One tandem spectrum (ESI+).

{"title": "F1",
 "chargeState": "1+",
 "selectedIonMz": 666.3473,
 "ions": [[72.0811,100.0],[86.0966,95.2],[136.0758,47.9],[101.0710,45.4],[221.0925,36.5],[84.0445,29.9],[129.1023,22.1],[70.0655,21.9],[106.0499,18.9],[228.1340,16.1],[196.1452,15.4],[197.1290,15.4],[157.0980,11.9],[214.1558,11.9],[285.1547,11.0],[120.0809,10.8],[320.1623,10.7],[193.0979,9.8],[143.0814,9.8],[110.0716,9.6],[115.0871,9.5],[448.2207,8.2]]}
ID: Tentative composition C28H49N7NaO10+. This ion alone may not settle the call. Elutes at 156 s.
Peaks:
- 70.0655 = C4H8N+
- 72.0811 = C4H10N+
- 84.0445 = C4H6NO+
- 86.0966 = C5H12N+
- 101.0710 = C4H9N2O+
- 106.0499 = C3H8NO3+
- 110.0716 = C5H8N3+
- 115.0871 = C5H11N2O+
- 120.0809 = C8H10N+
- 136.0758 = C8H10NO+
- 143.0814 = C6H11N2O2+
- 157.0980 = C7H13N2O2+
- 193.0979 = C10H13N2O2+
- 196.1452 = C10H18N3O+
- 197.1290 = C10H17N2O2+
- 214.1558 = C10H20N3O2+
- 221.0925 = C11H13N2O3+
- 228.1340 = C10H18N3O3+
- 448.2207 = C21H30N5O6+

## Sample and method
Species: Mus musculus
MS platform: Q Exactive
Sample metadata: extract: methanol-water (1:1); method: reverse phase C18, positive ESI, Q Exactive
Title: ABX 3D Mouse Plates 1-16
